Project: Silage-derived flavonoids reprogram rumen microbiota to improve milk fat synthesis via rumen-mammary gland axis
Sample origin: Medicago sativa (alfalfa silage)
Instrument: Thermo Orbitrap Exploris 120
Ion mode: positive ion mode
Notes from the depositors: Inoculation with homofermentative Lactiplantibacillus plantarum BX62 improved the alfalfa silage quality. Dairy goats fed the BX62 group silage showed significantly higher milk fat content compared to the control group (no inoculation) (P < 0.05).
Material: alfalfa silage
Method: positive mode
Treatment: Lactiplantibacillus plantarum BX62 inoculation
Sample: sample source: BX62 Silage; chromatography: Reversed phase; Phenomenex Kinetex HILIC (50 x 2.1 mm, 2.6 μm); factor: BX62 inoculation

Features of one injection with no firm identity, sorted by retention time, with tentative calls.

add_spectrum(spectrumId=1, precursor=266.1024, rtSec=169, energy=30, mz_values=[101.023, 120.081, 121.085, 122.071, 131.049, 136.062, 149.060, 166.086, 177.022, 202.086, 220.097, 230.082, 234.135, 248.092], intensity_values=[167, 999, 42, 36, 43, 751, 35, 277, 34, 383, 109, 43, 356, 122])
Tentatively N-succinyl-phenylalanine, O=C(O)CCC(=O)NC(Cc1ccccc1)C(=O)O (C13H15NO5, [M+H]+). The spectrum may be mixed.
Chance of each structure for C13H15NO5 [M+H]+: N-succinyl-phenylalanine, O=C(O)CCC(=O)NC(Cc1ccccc1)C(=O)O, p=61%; none of these, p=39%
Peaks: 101.023 C4H5O3+ (C9H11NO2 lost); 120.081 C8H10N+ (C5H6O5 lost); 131.049 C9H7O+ (C4H9NO4 lost); 166.086 C9H12NO2+ (C4H4O3 lost); 202.086 C12H12NO2+ (CH2O2 + H2O lost); 220.097 C12H14NO3+ (CH2O2 lost); 230.082 C13H12NO3+ (2 H2O lost); 248.092 C13H14NO4+ (H2O lost)

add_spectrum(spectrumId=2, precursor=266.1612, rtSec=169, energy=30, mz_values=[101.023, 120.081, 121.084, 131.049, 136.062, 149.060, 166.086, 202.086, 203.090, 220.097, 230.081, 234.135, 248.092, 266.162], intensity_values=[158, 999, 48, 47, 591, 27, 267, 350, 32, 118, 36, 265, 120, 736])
Small ions: 136.062 C5H6N5+, 120.081 C8H10N+. Possible markers: 136.062 (protonated adenine), 120.081 (phenylalanine immonium). Tentative formulas, best first: C12H20N5O2+ (score 0.14, explains 60%). The spectrum may be mixed.

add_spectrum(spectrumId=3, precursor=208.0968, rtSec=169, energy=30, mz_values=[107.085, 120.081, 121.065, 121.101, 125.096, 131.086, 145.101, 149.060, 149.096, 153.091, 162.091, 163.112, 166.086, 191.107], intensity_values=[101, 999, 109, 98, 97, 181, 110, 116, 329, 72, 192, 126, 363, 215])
Tentatively N-acetylphenylalanine, CC(=O)NC(Cc1ccccc1)C(=O)O (C11H13NO3, [M+H]+).
Chance of each structure for C11H13NO3 [M+H]+: N-acetylphenylalanine, CC(=O)NC(Cc1ccccc1)C(=O)O, p=60%; none of these, p=40%
Peaks: 107.085 C8H11+ (C3H3NO3 lost); 120.081 C8H10N+ (C3H4O3 lost); 121.065 C8H9O+ (C3H5NO2 lost); 121.101 C9H13+ (C2HNO3 lost); 125.096 C8H13O+ (C3HNO2 lost); 131.086 C10H11+ (CH3NO3 lost); 149.060 C9H9O2+ (C2H5NO lost); 149.096 C10H13O+ (CHNO2 lost); 153.091 C9H13O2+ (C2HNO lost); 162.091 C10H12NO+ (CH2O2 lost); 166.086 C9H12NO2+ (C2H2O lost)

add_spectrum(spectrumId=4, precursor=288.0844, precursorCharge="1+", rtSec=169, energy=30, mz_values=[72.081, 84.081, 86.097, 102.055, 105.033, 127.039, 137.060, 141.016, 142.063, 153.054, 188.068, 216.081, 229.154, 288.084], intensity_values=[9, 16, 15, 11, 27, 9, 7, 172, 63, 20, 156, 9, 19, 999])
Tentatively N-succinyl-phenylalanine, O=C(O)CCC(=O)NC(Cc1ccccc1)C(=O)O (C13H15NO5, [M+Na]+). Class: Carboxylic acids and derivatives. Another ion of the same compound would help confirm this.
Peaks: 72.081 C4H10N+; 84.081 C5H10N+; 86.097 C5H12N+; 102.055 C4H8NO2+ (C9H7NaO3 lost); 105.033 C7H5O+ (C6H10NNaO4 lost); 127.039 C6H7O3+ (C7H8NNaO2 lost); 137.060 C8H9O2+ (C5H6NNaO3 lost); 141.016 C4H6NaO4+ (C9H9NO lost); 142.063 C8H9NNa+ (C5H6O5 lost); 153.054 C8H9O3+ (C5H6NNaO2 lost); 188.068 C9H11NNaO2+ (C4H4O3 lost); 288.084 precursor

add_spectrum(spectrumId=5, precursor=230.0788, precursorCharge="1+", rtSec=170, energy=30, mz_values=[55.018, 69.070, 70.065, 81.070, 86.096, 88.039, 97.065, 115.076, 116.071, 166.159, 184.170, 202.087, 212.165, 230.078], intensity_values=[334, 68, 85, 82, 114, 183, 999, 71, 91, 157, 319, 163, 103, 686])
Tentatively N-acetylphenylalanine, CC(=O)NC(Cc1ccccc1)C(=O)O (C11H13NO3, [M+Na]+). Class: Carboxylic acids and derivatives. Another ion of the same compound would help confirm this.
Peaks: 55.018 C3H3O+ (C8H10NNaO2 lost); 69.070 C5H9+ (C6H4NNaO3 lost); 70.065 C4H8N+ (C7H5NaO3 lost); 81.070 C6H9+ (C5H4NNaO3 lost); 88.039 C3H6NO2+ (C8H7NaO lost); 97.065 C6H9O+ (C5H4NNaO2 lost); 115.076 C6H11O2+ (C5H2NNaO lost); 116.071 C5H10NO2+ (C6H3NaO lost); 230.078 precursor

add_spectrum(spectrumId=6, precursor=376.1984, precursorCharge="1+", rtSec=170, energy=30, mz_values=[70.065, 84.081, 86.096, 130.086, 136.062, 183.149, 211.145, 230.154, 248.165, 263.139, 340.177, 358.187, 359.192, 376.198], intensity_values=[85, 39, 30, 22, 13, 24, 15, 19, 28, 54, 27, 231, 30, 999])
Neutral losses: H2O to 358.187, 2 H2O to 340.177. Small ions: 130.086 C6H12NO2+, 86.096 C5H12N+, 84.081 C5H10N+, 70.065 C4H8N+. Possible markers: 84.081 (lysine or pipecolate immonium), 70.065 (proline immonium).

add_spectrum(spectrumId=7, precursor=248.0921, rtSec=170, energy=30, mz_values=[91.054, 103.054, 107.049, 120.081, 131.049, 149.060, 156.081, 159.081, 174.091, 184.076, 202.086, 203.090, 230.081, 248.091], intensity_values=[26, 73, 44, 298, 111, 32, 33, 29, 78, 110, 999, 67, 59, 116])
Tentatively N-succinyl-phenylalanine, O=C(O)CCC(=O)NC(Cc1ccccc1)C(=O)O (C13H15NO5, [M+H-H2O]+).
Chance of each structure: N-succinyl-phenylalanine, O=C(O)CCC(=O)NC(Cc1ccccc1)C(=O)O as [M+H-H2O]+, p=53%; 2-(2,5-dioxopyrrolidin-1-yl)-3-phenylpropanoic acid, O=C(O)C(Cc1ccccc1)N1C(=O)CCC1=O as [M+H]+, p=10%; none of these, p=37%
Peaks: 103.054 C8H7+ (C5H7NO4 lost); 107.049 C7H7O+ (C6H7NO3 lost); 120.081 C8H10N+ (C5H4O4 lost); 131.049 C9H7O+ (C4H7NO3 lost); 174.091 C11H12NO+ (C2H2O3 lost); 184.076 C12H10NO+ (CH2O2 + H2O lost); 202.086 C12H12NO2+ (CH2O2 lost); 230.081 C13H12NO3+ (H2O lost); 248.091 precursor

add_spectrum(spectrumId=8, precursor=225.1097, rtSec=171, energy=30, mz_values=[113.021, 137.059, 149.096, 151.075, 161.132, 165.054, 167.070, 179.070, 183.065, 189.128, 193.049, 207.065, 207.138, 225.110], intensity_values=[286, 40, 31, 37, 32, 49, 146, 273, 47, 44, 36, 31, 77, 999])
Ion formula probably C10H18NaO4+. The call may need more than this one scan.

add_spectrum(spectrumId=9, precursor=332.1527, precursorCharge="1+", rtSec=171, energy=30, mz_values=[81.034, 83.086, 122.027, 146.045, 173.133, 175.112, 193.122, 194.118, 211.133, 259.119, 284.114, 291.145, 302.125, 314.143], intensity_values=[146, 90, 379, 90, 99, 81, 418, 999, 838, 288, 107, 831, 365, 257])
Neutral losses: H2O to 314.143. Small ions: 173.133 C13H17+, 83.086 C6H11+, 81.034 C5H5O+.

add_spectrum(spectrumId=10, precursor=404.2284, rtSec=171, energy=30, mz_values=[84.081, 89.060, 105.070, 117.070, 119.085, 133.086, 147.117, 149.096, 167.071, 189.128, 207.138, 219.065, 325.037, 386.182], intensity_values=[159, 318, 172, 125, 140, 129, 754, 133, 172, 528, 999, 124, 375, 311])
Small ions: 167.071 C9H11O3+, 149.096 C10H13O+, 147.117 C11H15+, 133.086 C6H13O3+, 119.085 C9H11+, 117.070 C9H9+, 105.070 C8H9+, 89.060 C4H9O2+, 84.081 C5H10N+. Possible markers: 89.060 (polyethylene glycol unit), 84.081 (lysine or pipecolate immonium). Tentative formulas, best first: C19H34NO8+ (score 0.45, explains 84%).

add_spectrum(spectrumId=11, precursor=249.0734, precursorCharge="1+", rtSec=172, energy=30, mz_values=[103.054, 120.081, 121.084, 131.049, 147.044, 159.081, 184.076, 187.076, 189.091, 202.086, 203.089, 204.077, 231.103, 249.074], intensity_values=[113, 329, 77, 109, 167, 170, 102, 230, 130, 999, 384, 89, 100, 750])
Small ions: 103.054 C8H7+.

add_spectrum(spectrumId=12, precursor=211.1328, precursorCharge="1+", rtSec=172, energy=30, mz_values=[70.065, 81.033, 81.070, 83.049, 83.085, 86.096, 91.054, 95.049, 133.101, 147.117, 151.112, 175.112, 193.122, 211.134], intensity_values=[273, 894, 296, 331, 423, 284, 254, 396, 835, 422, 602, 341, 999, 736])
Neutral losses: H2O to 193.122, 2 H2O to 175.112, C2H4O2 to 151.112, CH2O2 + H2O to 147.117. Small ions: 151.112 C10H15O+, 147.117 C11H15+, 133.101 C10H13+, 95.049 C6H7O+, 91.054 C7H7+, 86.096 C5H12N+, 83.085 C6H11+, 83.049 C5H7O+, 81.070 C6H9+, 81.033 C5H5O+. Possible markers: 91.054 (benzyl or tropylium), 86.096 (leucine or isoleucine immonium).

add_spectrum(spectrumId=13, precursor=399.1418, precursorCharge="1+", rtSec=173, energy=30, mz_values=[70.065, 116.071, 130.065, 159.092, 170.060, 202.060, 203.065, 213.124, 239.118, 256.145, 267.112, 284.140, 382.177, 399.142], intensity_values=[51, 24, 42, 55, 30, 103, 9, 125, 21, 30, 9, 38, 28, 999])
Small ions: 159.092 C10H11N2+, 130.065 C9H8N+, 116.071 C5H10NO2+, 70.065 C4H8N+. Possible markers: 159.092 (tryptophan immonium), 130.065 (indole methylene), 70.065 (proline immonium). Tentative formulas, best first: C18H19N6O5+ (score 0.09, explains 91%).

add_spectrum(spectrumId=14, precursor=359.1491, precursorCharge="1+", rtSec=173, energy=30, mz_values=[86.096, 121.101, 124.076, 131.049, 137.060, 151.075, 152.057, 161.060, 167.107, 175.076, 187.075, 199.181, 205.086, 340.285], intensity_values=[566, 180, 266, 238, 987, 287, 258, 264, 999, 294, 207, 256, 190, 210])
Small ions: 124.076 C7H10NO+, 121.101 C9H13+, 86.096 C5H12N+. Possible markers: 86.096 (leucine or isoleucine immonium).

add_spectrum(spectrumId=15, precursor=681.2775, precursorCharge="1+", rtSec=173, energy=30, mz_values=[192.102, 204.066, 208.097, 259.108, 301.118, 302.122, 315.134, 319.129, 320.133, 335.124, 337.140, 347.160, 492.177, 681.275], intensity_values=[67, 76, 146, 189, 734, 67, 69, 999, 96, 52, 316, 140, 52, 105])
Tentative formulas, best first: C39H41N2O9+ (score 0.15, explains 93%); C34H41N4O11+ (score 0.09, explains 100%).

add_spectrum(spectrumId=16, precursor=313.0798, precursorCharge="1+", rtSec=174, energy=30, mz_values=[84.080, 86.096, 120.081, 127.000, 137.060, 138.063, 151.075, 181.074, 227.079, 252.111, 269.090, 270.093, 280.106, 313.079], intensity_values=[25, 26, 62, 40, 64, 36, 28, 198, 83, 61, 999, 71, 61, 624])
Tentatively Malonyltryptophan, O=C(O)CC(=O)NC(Cc1c[nH]c2ccccc12)C(=O)O (C14H14N2O5, [M+Na]+).
Chance of each structure for C14H14N2O5 [M+Na]+: Malonyltryptophan, O=C(O)CC(=O)NC(Cc1c[nH]c2ccccc12)C(=O)O, p=59%; none of these, p=41%
Peaks: 120.081 C8H10N+ (C6H4NNaO5 lost); 127.000 C3H4NaO4+ (C11H10N2O lost); 137.060 C8H9O2+ (C6H5N2NaO3 lost); 181.074 C10H10N2Na+ (C4H4O5 lost); 227.079 C11H12N2NaO2+ (C3H2O3 lost); 269.090 C13H14N2NaO3+ (CO2 lost); 313.079 precursor

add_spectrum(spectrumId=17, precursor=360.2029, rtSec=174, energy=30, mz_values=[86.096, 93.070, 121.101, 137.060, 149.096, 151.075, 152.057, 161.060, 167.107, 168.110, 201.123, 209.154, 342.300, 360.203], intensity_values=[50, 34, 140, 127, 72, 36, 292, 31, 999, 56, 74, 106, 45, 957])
Small ions: 149.096 C10H13O+, 121.101 C9H13+.

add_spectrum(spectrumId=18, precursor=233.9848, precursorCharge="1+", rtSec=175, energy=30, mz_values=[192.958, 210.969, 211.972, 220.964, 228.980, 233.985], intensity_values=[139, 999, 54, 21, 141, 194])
Likely inorganic or metal-containing ion.

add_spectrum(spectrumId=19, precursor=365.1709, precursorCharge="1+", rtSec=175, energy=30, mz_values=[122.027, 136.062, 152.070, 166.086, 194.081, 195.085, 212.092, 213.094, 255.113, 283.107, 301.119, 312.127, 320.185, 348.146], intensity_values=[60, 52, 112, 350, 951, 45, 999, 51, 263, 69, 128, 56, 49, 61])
Ion formula probably C18H25N2O6+.
Peaks: 152.070 C8H10NO2+; 166.086 C9H12NO2+ (C9H13NO4 lost); 194.081 C10H12NO3+ (C8H13NO3 lost); 212.092 C10H14NO4+ (C8H11NO2 lost); 255.113 C15H15N2O2+ (C3H10O4 lost); 283.107 C16H15N2O3+ (C2H10O3 lost); 301.119 C16H17N2O4+ (C2H8O2 lost); 348.146 C18H22NO6+ (NH3 lost)

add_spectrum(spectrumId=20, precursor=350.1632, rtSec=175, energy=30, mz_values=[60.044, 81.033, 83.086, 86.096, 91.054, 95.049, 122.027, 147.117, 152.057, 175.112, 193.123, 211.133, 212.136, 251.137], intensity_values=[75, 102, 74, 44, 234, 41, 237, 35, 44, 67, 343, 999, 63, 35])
Tentative formulas, best first: C15H28NO6S+ (score 0.52, explains 84%). The first would be C15H27NO6S as [M+H]+. If C15H28NO6S+: fragment formulas: 211.133 C12H19O3+, 193.123 C12H17O2+, 175.112 C12H15O+, 122.027 C3H8NO2S+, 95.049 C6H7O+, 91.054 C7H7+, 86.096 C5H12N+, 83.086 C6H11+, 81.033 C5H5O+, 60.044 C2H6NO+.

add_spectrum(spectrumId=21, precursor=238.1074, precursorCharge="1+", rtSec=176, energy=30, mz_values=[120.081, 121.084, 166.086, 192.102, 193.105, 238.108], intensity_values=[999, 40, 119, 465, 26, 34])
Tentatively N-lactoyl-phenylalanine, CC(O)C(=O)NC(Cc1ccccc1)C(=O)O (C12H15NO4, [M+H]+). Class: Carboxylic acids and derivatives.
Chance of each structure for C12H15NO4 [M+H]+: N-lactoyl-phenylalanine, CC(O)C(=O)NC(Cc1ccccc1)C(=O)O, p=60%; 3-hydroxypropionyl phenylalanine, O=C(CCO)NC(Cc1ccccc1)C(=O)O, p=7%; none of these, p=33%
Peaks: 120.081 C8H10N+ (C4H6O4 lost); 166.086 C9H12NO2+ (C3H4O2 lost); 192.102 C11H14NO2+ (CH2O2 lost); 238.108 precursor

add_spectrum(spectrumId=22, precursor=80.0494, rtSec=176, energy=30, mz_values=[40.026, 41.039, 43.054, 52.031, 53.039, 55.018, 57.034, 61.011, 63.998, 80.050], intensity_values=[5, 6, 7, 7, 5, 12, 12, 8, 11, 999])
Ion formula probably C5H6N+.

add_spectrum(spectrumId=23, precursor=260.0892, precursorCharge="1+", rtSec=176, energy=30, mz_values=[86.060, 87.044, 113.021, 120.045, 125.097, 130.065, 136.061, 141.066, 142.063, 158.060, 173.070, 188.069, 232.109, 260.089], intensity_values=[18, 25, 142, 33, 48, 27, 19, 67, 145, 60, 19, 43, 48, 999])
Tentatively N-lactoyl-phenylalanine, CC(O)C(=O)NC(Cc1ccccc1)C(=O)O (C12H15NO4, [M+Na]+). Class: Carboxylic acids and derivatives. Another ion of the same compound would help confirm this.
Peaks: 86.060 C4H8NO+ (C8H7NaO3 lost); 87.044 C4H7O2+ (C8H8NNaO2 lost); 113.021 C3H6NaO3+ (C9H9NO lost); 120.045 C7H6NO+ (C5H9NaO3 lost); 125.097 C8H13O+ (C4H2NNaO3 lost); 130.065 C9H8N+ (C3H7NaO4 lost); 136.061 C4H10NO4+ (C8H5Na lost); 142.063 C8H9NNa+ (C4H6O4 lost); 158.060 C10H8NO+ (C2H7NaO3 lost); 188.069 C9H11NNaO2+ (C3H4O2 lost); 260.089 precursor

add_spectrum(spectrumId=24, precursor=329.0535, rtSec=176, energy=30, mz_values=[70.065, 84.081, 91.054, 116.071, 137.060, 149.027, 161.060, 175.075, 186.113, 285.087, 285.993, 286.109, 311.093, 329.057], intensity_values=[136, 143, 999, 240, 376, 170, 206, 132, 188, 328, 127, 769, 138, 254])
Tentatively Malonyltryptophan, O=C(O)CC(=O)NC(Cc1c[nH]c2ccccc12)C(=O)O (C14H14N2O5, [M+K]+). Class: Carboxylic acids and derivatives. Another ion of the same compound would help confirm this.
Peaks: 70.065 C4H8N+; 84.081 C5H10N+; 91.054 C7H7+; 116.071 C5H10NO2+; 137.060 C8H9O2+ (C6H5KN2O3 lost); 161.060 C10H9O2+ (C4H5KN2O3 lost); 175.075 C11H11O2+ (C3H3KN2O3 lost); 329.057 precursor

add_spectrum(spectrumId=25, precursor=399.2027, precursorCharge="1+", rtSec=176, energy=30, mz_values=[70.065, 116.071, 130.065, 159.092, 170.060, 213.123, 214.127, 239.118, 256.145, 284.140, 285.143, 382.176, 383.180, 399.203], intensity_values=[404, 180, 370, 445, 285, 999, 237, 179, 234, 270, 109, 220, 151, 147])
Likely NC(Cc1c[nH]c2ccccc12)C(=O)N1CCCC1C(=O)N1CCCC1C(=O)O or a close isomer (C21H26N4O4, [M+H]+). Class: Polypeptides.
Chance of each structure for C21H26N4O4 [M+H]+: NC(Cc1c[nH]c2ccccc12)C(=O)N1CCCC1C(=O)N1CCCC1C(=O)O, p=75%; none of these, p=25%
Peaks: 70.065 C4H8N+; 116.071 C5H10NO2+; 130.065 C9H8N+; 159.092 C10H11N2+; 170.060 C11H8NO+; 213.123 C10H17N2O3+ (C11H10N2O lost); 239.118 C15H15N2O+ (C6H12N2O3 lost); 256.145 C15H18N3O+ (C6H9NO3 lost); 284.140 C16H18N3O2+ (C5H9NO2 lost); 382.176 C21H24N3O4+ (NH3 lost); 399.203 precursor

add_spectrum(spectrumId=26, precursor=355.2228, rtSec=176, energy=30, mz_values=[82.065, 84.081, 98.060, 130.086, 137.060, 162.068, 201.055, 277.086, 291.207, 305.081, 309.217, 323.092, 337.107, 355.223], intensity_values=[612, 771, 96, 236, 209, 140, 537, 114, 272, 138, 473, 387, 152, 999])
Ion formula probably C18H31N2O5+.
Chance of each structure for C18H30N2O5 [M+H]+: NC(CCCCN=C1CCC(=O)C1CCCCCCC(=O)O)C(=O)O (in silico), p=10%; none of these, p=90%
Peaks: 82.065 C5H8N+; 84.081 C5H10N+; 98.060 C5H8NO+; 130.086 C6H12NO2+; 137.060 C8H9O2+; 162.068 C10H10O2+•; 291.207 C17H27N2O2+ (CH2O2 + H2O lost); 309.217 C17H29N2O3+ (CH2O2 lost); 355.223 precursor

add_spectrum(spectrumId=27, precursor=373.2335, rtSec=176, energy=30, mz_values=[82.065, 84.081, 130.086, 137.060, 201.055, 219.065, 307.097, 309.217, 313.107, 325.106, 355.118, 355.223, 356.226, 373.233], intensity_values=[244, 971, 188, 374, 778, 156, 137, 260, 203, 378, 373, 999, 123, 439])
Ion formula probably C18H33N2O6+. The call may need more than this one scan. The spectrum may be mixed.
Peaks: 82.065 C5H8N+; 84.081 C5H10N+; 130.086 C6H12NO2+; 137.060 C8H9O2+; 201.055 C12H9O3+ (C6H24N2O3 lost); 309.217 C17H29N2O3+ (CH2O2 + H2O lost); 355.223 C18H31N2O5+ (H2O lost); 373.233 precursor

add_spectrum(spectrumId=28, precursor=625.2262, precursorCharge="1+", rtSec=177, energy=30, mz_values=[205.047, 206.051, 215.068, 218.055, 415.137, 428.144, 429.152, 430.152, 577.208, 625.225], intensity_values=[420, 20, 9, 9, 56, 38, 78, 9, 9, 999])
Ion formula probably C31H38NaO12+.
Peaks: 205.047 C9H10NaO4+; 415.137 C20H24NaO8+; 429.152 C21H26NaO8+ (C10H12O4 lost); 625.225 precursor

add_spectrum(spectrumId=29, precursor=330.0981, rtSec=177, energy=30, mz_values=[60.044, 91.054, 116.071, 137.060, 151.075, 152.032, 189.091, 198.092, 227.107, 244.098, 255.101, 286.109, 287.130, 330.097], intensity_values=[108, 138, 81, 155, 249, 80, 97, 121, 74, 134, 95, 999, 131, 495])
Neutral losses: CO2 to 286.109, C3H2O3 to 244.098. Small ions: 116.071 C5H10NO2+, 91.054 C7H7+, 60.044 C2H6NO+. Tentative formulas, best first: C12H21NNaO6S+ (score 0.29, explains 75%).
